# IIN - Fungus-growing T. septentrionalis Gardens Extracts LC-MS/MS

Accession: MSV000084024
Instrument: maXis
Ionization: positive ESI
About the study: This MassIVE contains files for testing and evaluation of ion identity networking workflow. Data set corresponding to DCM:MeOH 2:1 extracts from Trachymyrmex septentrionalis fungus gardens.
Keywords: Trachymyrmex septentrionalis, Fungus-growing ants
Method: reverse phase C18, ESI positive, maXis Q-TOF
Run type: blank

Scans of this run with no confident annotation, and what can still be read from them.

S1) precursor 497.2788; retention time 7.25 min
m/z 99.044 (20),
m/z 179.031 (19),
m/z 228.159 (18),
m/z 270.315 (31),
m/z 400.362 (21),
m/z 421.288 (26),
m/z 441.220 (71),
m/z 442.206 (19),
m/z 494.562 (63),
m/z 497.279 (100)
Composition C28H43NaO4P+; not identified further. Another ion of the same compound would help confirm this.

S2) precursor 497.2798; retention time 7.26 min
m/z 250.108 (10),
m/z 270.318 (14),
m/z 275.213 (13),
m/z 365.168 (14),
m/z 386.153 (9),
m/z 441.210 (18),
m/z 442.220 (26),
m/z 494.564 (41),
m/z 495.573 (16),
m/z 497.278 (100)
Composition C28H43NaO4P+; not identified further. Another ion of the same compound would help confirm this.

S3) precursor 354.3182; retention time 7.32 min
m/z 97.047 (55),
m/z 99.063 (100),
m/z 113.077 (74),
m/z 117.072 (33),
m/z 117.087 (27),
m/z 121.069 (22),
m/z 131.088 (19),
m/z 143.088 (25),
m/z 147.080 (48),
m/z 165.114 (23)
Unassigned.

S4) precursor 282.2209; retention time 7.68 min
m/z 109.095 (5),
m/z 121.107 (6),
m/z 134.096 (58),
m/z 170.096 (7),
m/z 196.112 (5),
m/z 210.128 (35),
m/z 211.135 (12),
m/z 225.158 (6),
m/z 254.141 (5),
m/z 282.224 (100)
Ranked ion formulas (unconfirmed): C20H28N+ (61% of fragment height). The first would be C20H27N as [M+H]+. Under C20H28N+: main product ions: 210.128 C15H16N+, 196.112 C14H14N+, 170.096 C12H12N+, 134.096 C9H12N+.

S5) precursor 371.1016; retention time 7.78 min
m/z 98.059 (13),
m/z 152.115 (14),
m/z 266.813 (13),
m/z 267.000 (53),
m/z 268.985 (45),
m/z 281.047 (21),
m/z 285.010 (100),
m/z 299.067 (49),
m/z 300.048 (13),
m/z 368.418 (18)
Likely siloxane background ion. This scan alone may not settle the call. Estimated probability 0.93.

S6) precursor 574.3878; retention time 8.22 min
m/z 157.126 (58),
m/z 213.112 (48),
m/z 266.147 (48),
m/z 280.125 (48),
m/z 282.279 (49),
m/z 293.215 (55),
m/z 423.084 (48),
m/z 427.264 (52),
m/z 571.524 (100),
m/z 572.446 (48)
No confident match or formula.

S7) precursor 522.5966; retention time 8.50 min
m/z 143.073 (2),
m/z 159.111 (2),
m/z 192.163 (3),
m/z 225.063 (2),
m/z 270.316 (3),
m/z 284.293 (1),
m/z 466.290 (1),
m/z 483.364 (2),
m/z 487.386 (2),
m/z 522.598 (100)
Tentative composition C36H76N+.

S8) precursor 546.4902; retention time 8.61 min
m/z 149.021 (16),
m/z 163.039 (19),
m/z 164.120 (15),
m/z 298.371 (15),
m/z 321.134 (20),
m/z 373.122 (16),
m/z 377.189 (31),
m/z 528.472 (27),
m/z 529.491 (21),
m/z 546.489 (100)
No annotation.

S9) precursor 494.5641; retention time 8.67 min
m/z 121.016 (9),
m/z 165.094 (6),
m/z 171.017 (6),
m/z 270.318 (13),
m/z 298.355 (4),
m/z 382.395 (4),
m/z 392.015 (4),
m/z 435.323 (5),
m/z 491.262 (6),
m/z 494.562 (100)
Tentative composition C34H72N+.

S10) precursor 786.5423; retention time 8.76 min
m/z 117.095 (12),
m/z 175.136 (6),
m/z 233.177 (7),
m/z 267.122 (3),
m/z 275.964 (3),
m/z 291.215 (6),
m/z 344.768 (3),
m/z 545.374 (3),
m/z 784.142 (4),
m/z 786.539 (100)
Tentative composition C44H78NNaO7P+. Another ion of the same compound would help confirm this.

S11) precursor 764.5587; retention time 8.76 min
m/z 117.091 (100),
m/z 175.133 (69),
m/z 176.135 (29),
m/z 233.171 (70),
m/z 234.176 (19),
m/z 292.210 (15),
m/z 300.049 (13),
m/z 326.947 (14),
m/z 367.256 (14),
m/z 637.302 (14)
C44H79NO7P+; most likely C44H80NO8P as [M+H-H2O]+. No structure assigned. Estimated probability 0.74.
Assigned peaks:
  m/z 175.133 C9H19O3+
  m/z 117.091 C6H13O2+

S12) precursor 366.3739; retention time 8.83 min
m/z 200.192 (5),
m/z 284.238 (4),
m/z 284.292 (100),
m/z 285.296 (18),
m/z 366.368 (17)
Composition C24H48NO+; not identified further. This scan alone may not settle the call. Some main peaks are unassigned, so the spectrum may be mixed.

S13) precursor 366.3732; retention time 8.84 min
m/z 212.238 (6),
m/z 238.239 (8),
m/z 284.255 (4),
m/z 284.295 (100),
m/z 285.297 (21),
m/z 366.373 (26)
Tentative composition C24H48NO+. Estimated probability 0.89.
Candidates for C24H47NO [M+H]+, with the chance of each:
  N-cyclohexyloctadecanamide, CCCCCCCCCCCCCCCCCC(=O)NC1CCCCC1, p=22%
  N-cyclohexyl-7-ethyl-2-pentylundecanamide, CCCCCC(CCCCC(CC)CCCC)C(=O)NC1CCCCC1, p=3%
  N-(3-ethylcyclobutyl)octadecanamide, CCCCCCCCCCCCCCCCCC(=O)NC1CC(CC)C1, p=3%
  other, p=72%
Assigned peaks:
  m/z 366.373 precursor
  m/z 284.295 C18H38NO+ loss of C6H10
  m/z 212.238 C14H30N+ loss of C10H18O

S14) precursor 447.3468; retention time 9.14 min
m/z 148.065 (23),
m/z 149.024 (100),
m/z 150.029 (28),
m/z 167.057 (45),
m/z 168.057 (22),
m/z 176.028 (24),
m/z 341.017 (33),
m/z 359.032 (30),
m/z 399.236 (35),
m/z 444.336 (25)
Tentatively Didecyl phthalate, CCCCCCCCCCOC(=O)c1ccccc1C(=O)OCCCCCCCCCC or a related isomer (C28H46O4, [M+H]+). Some main peaks are unassigned, so the spectrum may be mixed.

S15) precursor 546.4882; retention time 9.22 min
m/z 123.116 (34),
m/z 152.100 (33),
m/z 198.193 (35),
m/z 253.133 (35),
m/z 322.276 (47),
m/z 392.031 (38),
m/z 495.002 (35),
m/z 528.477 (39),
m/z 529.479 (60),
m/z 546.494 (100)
Losses from the precursor: H2O to 528.477. Small ions: 123.116 C9H15+.
